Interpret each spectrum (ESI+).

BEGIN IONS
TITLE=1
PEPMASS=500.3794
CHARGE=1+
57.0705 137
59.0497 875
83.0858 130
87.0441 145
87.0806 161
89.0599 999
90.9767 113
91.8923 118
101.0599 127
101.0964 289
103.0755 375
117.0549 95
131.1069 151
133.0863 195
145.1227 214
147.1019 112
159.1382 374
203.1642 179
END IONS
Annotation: [M+NH4]+ of C24H50O9; a weak lead is CCCCOCCOCCOCCOCCOCCOCCOCCOCCOCCCC or something close to it. Class: Organooxygen compounds. RT 261 s.
Annotated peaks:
m/z 57.0705 C4H9+
m/z 59.0497 C3H7O+
m/z 83.0858 C6H11+
m/z 87.0441 C4H7O2+
m/z 87.0806 C5H11O+
m/z 89.0599 C4H9O2+
m/z 101.0599 C5H9O2+
m/z 101.0964 C6H13O+
m/z 103.0755 C5H11O2+
m/z 117.0549 C5H9O3+
m/z 131.1069 C7H15O2+
m/z 133.0863 C6H13O3+
m/z 145.1227 C8H17O2+
m/z 147.1019 C7H15O3+
m/z 159.1382 C9H19O2+
m/z 203.1642 C11H23O3+
Chance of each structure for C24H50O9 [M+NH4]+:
28% CCCCOCCOCCOCCOCCOCCOCCOCCOCCOCCCC
3% CCCCOCCOCCOCC(C)OCC(C)OCC(C)OCC(C)OCCOCCO (in silico)
69% not listed

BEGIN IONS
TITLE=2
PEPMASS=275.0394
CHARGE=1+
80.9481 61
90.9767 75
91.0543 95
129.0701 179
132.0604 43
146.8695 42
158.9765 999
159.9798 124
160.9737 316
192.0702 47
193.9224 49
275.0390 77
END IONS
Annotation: Tentative composition C16H13Cl2+. RT 236 s.
Annotated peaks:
m/z 91.0543 C7H7+ (loss of C9H6Cl2)
m/z 129.0701 C10H9+ (loss of C6H4Cl2)
m/z 158.9765 C7H5Cl2+ (loss of C9H8)
m/z 275.0390 precursor

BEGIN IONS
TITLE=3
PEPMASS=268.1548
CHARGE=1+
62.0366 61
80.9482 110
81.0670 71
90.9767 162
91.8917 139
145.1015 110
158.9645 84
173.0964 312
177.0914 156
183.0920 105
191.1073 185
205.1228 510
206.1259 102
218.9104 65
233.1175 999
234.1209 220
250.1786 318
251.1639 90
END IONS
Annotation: Tentative composition C14H22NO4+. Another ion of the same compound would help confirm this. RT 247 s.
Annotated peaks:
m/z 145.1015 C11H13+ (loss of C3H9NO4)
m/z 173.0964 C12H13O+ (loss of C2H9NO3)
m/z 177.0914 C11H13O2+ (loss of C3H9NO2)
m/z 191.1073 C12H15O2+ (loss of C2H7NO2)
m/z 205.1228 C13H17O2+ (loss of CH5NO2)
m/z 233.1175 C14H17O3+ (loss of H2O + NH3)

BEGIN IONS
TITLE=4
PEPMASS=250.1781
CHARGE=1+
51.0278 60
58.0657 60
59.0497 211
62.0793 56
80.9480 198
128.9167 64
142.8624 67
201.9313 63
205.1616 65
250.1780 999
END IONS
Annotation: Ion formula C13H25NNaO2+; adduct and structure open. Another ion of the same compound would help confirm this. RT 243 s.

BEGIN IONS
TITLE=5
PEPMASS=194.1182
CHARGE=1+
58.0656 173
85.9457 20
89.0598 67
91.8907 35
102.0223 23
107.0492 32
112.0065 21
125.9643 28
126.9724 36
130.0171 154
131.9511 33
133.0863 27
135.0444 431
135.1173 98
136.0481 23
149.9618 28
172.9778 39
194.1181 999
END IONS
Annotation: Tentative composition C11H16NO2+. RT 261 s.
Annotated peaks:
m/z 58.0656 C3H8N+ (loss of C8H8O2)
m/z 107.0492 C7H7O+ (loss of C4H9NO)
m/z 135.0444 C8H7O2+ (loss of C3H9N)
m/z 135.1173 C10H15+ (loss of CHNO2)
m/z 194.1181 precursor
Chance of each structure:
34% (3-carboxyphenyl)methyl-trimethylazanium, C[N+](C)(C)Cc1cccc(C(=O)O)c1 as [M]+
12% (4-carboxyphenyl)methyl-trimethylazanium, C[N+](C)(C)Cc1ccc(C(=O)O)cc1 as [M]+
5% 1,3-Benzodioxolylbutanamine, CCC(N)Cc1ccc2c(c1)OCO2 as [M+H]+
49% not listed

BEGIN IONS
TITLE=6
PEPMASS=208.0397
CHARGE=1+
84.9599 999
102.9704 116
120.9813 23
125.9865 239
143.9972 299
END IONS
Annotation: Probably not a sample metabolite as such: calcium adduct ion, CaC7H10N3O2+. RT 260 s.

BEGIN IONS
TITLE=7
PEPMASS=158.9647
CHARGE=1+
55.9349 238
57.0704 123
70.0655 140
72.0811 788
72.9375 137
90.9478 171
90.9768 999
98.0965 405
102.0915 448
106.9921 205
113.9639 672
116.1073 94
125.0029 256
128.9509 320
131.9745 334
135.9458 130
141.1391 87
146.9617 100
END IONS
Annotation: Likely inorganic or metal-containing ion. This scan alone may not settle the call. RT 244 s.

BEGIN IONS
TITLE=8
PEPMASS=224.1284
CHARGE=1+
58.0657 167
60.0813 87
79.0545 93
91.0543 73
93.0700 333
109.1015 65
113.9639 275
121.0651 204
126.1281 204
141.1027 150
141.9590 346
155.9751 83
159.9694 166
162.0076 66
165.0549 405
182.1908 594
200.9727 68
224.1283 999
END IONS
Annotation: Ion formula C12H18NO3+; adduct and structure open. RT 269 s.

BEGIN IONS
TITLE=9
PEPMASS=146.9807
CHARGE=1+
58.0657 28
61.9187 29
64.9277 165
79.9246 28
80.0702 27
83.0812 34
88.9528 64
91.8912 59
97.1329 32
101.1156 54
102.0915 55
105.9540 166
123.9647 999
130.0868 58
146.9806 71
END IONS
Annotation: Likely inorganic or metal-containing ion. RT 262 s.

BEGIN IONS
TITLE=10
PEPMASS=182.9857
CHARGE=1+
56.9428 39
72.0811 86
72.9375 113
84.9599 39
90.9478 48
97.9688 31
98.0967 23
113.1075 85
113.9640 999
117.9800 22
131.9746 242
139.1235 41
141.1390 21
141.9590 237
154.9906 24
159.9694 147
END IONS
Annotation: Likely inorganic or metal-containing ion. RT 268 s.

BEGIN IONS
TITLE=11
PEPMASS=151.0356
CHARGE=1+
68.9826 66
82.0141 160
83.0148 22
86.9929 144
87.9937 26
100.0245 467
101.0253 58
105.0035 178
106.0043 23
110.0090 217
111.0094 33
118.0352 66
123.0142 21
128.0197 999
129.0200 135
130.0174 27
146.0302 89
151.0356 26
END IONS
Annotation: Probably not a sample metabolite as such: magnesium adduct ion, MgC5H7N2O2+. RT 246 s.

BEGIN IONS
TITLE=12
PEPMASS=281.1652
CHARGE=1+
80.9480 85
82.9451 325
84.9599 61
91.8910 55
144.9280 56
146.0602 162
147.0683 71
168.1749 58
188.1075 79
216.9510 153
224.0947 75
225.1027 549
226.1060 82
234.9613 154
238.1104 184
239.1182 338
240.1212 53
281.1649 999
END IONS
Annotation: Tentative composition C18H21N2O+. RT 268 s.
Annotated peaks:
m/z 146.0602 C9H8NO+ (loss of C9H13N)
m/z 147.0683 C9H9NO+•
m/z 188.1075 C12H14NO+ (loss of C6H7N)
m/z 224.0947 C14H12N2O+•
m/z 225.1027 C14H13N2O+ (loss of C4H8)
m/z 238.1104 C15H14N2O+•
m/z 239.1182 C15H15N2O+ (loss of C3H6)
m/z 281.1649 precursor

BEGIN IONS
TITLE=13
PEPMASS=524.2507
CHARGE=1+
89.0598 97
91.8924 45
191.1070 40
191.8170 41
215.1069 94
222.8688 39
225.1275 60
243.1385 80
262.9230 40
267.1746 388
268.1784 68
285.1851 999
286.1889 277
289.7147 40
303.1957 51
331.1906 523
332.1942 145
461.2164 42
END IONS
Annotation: Ion C26H38NO10+, likely [M+NH4]+ of C26H34O10; structure open. RT 254 s.
Annotated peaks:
m/z 89.0598 C4H9O2+
m/z 191.1070 C12H15O2+
m/z 215.1069 C14H15O2+
m/z 225.1275 C16H17O+
m/z 243.1385 C16H19O2+
m/z 267.1746 C19H23O+
m/z 285.1851 C19H25O2+
m/z 303.1957 C19H27O3+
m/z 331.1906 C20H27O4+ (loss of C6H11NO6)

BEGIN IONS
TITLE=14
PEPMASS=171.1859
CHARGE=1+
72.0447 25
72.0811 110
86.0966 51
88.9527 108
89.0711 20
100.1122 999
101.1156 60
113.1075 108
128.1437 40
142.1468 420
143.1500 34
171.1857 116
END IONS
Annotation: Ion C10H23N2+, likely [M+H]+ of C10H22N2; structure open. RT 240 s.
Annotated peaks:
m/z 72.0811 C4H10N+ (loss of C6H13N)
m/z 86.0966 C5H12N+ (loss of C5H11N)
m/z 100.1122 C6H14N+ (loss of C4H9N)
m/z 113.1075 C6H13N2+ (loss of C4H10)
m/z 171.1857 precursor
Chance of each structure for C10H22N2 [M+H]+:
17% N,N,N',N'-tetraethylethene-1,2-diamine, CCN(C=CN(CC)CC)CC
83% not listed

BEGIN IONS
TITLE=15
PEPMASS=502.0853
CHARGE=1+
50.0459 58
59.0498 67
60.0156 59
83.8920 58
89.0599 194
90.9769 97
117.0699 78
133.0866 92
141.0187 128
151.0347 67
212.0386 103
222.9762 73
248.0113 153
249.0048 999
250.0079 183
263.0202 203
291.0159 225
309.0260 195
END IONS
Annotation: Tentative composition C22H24Cl2NO8+. The selected precursor is its M+2 isotope peak. RT 244 s.

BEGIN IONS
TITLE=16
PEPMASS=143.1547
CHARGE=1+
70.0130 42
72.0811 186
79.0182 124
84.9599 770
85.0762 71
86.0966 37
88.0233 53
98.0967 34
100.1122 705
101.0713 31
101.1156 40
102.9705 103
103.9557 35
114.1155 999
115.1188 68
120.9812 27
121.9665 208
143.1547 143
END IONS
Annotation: Ion C8H19N2+, likely [M+H]+ of C8H18N2; structure open. RT 245 s.
Annotated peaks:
m/z 72.0811 C4H10N+ (loss of C4H9N)
m/z 85.0762 C4H9N2+ (loss of C4H10)
m/z 100.1122 C6H14N+ (loss of C2H5N)
m/z 143.1547 precursor

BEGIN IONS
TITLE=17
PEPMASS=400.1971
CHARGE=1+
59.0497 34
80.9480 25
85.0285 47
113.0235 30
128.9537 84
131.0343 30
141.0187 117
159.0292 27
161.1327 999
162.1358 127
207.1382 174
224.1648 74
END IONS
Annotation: Likely CC(C)Cc1ccc(C(C)C(=O)OC2OC(C(=O)O)C(O)C(O)C2O)cc1 or a close isomer (C19H26O8, [M+NH4]+). RT 245 s.
Annotated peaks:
m/z 85.0285 C4H5O2+
m/z 141.0187 C6H5O4+
m/z 161.1327 C12H17+
m/z 207.1382 C13H19O2+ (loss of C6H11NO6)
m/z 224.1648 C13H22NO2+ (loss of C6H8O6)
Chance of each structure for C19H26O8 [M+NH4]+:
70% CC(C)Cc1ccc(C(C)C(=O)OC2OC(C(=O)O)C(O)C(O)C2O)cc1
30% not listed

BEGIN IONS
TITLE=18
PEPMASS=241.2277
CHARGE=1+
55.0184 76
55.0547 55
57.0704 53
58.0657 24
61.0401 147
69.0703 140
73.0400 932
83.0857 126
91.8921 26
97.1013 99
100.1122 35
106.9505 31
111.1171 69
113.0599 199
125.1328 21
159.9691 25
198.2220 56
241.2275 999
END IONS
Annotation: Ion C14H29N2O+, likely [M+H]+ of C14H28N2O; structure open. RT 251 s.
Annotated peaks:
m/z 55.0184 C3H3O+ (loss of C11H26N2)
m/z 55.0547 C4H7+ (loss of C10H22N2O)
m/z 57.0704 C4H9+ (loss of C10H20N2O)
m/z 69.0703 C5H9+ (loss of C9H20N2O)
m/z 73.0400 C2H5N2O+ (loss of C12H24)
m/z 83.0857 C6H11+ (loss of C8H18N2O)
m/z 97.1013 C7H13+ (loss of C7H16N2O)
m/z 111.1171 C8H15+ (loss of C6H14N2O)
m/z 198.2220 C13H28N+ (loss of HNCO)
m/z 241.2275 precursor
Chance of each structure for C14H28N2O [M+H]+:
8% 4-undecylimidazolidin-2-one, CCCCCCCCCCCC1CNC(=O)N1
7% 5,5-dipentyl-1,3-diazinan-2-one, CCCCCC1(CCCCC)CNC(=O)NC1
4% 4,5,6-tri(propan-2-yl)-1,3-diazepan-2-one, CC(C)C1CNC(=O)NC(C(C)C)C1C(C)C
3% CCCCCC1(CCCCC)CCNC(=O)N1 (in silico)
78% not listed

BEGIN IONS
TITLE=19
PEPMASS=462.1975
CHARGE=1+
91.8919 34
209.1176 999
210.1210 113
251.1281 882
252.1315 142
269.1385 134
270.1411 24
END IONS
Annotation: Tentative composition C20H32NO11+. This scan alone may not settle the call. RT 237 s.
Annotated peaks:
m/z 209.1176 C12H17O3+
m/z 251.1281 C14H19O4+
m/z 269.1385 C14H21O5+ (loss of C6H11NO6)

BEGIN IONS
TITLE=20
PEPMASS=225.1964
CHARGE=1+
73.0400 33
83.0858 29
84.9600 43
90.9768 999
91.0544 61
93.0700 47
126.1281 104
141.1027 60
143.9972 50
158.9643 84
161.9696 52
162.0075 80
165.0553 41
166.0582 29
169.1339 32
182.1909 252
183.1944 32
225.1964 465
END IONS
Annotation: Ion formula C13H25N2O+; adduct and structure open. This scan alone may not settle the call. Some main peaks are unassigned, so the spectrum may be mixed. RT 269 s.

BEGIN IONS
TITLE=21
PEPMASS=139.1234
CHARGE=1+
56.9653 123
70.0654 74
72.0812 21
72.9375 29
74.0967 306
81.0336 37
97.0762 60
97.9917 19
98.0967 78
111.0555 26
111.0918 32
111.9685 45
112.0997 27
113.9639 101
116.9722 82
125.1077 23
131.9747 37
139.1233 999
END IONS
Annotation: Tentative composition C8H15N2+. The call may need more than this one scan. RT 243 s.
Annotated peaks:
m/z 70.0654 C4H8N+ (loss of C4H7N)
m/z 72.0812 C4H10N+ (loss of C4H5N)
m/z 74.0967 C4H12N+ (loss of C4H3N)
m/z 97.0762 C5H9N2+ (loss of C3H6)
m/z 98.0967 C6H12N+ (loss of C2H3N)
m/z 111.0918 C6H11N2+ (loss of C2H4)
m/z 125.1077 C7H13N2+ (loss of CH2)
m/z 139.1233 precursor
Chance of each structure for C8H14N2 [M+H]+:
15% 5-methyl-6-propyl-2,3-dihydropyrazine, CCCC1=NCCN=C1C
3% 5-methyl-6-propan-2-yl-2,3-dihydropyrazine, CC1=NCCN=C1C(C)C
82% not listed

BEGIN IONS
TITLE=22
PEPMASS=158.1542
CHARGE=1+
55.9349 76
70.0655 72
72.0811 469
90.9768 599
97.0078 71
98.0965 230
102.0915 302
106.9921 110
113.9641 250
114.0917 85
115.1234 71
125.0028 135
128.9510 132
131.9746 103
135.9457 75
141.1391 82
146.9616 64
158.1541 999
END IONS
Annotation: Ion C9H20NO+, likely [M+H]+ of C9H19NO; structure open. RT 265 s.

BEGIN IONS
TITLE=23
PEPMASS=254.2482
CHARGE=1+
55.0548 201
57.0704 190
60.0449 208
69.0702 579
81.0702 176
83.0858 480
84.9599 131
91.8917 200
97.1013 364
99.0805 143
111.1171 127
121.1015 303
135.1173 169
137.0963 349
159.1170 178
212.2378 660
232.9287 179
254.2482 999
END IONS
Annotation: Ion C16H32NO+, likely [M+H]+ of C16H31NO; structure open. RT 265 s.
Annotated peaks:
m/z 55.0548 C4H7+ (loss of C12H25NO)
m/z 57.0704 C4H9+ (loss of C12H23NO)
m/z 60.0449 C2H6NO+ (loss of C14H26)
m/z 69.0702 C5H9+ (loss of C11H23NO)
m/z 81.0702 C6H9+ (loss of C10H23NO)
m/z 83.0858 C6H11+ (loss of C10H21NO)
m/z 97.1013 C7H13+ (loss of C9H19NO)
m/z 99.0805 C6H11O+ (loss of C10H21N)
m/z 111.1171 C8H15+ (loss of C8H17NO)
m/z 121.1015 C9H13+ (loss of C7H19NO)
m/z 135.1173 C10H15+ (loss of C6H17NO)
m/z 137.0963 C9H13O+ (loss of C7H19N)
m/z 212.2378 C14H30N+ (loss of C2H2O)
m/z 254.2482 precursor
Chance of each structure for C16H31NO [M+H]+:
22% N-[(E)-tetradec-2-enyl]acetamide, CCCCCCCCCCCC=CCNC(C)=O
78% not listed

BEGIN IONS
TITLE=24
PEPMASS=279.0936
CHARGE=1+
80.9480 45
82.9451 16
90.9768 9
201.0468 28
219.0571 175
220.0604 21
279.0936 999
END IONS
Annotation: Tentative composition C18H16OP+. RT 252 s.

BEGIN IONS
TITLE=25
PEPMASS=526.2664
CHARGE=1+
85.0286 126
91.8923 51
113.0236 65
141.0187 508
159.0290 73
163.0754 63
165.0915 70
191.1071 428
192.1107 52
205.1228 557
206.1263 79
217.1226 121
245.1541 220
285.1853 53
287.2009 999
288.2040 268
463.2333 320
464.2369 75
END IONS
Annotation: Ion C26H40NO10+, likely [M+NH4]+ of C26H36O10; structure open. RT 270 s.
Annotated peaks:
m/z 85.0286 C4H5O2+
m/z 113.0236 C5H5O3+
m/z 141.0187 C6H5O4+
m/z 159.0290 C6H7O5+
m/z 163.0754 C10H11O2+
m/z 165.0915 C10H13O2+
m/z 191.1071 C12H15O2+
m/z 205.1228 C13H17O2+
m/z 217.1226 C14H17O2+
m/z 245.1541 C16H21O2+
m/z 285.1853 C19H25O2+
m/z 287.2009 C19H27O2+
m/z 463.2333 C25H35O8+ (loss of CH5NO2)

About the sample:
Sample origin: Homo sapiens
Acquired on: Q Exactive
This injection: material: serum
Dataset: U19 T1000 Serum Untargeted Metabolomics
MassIVE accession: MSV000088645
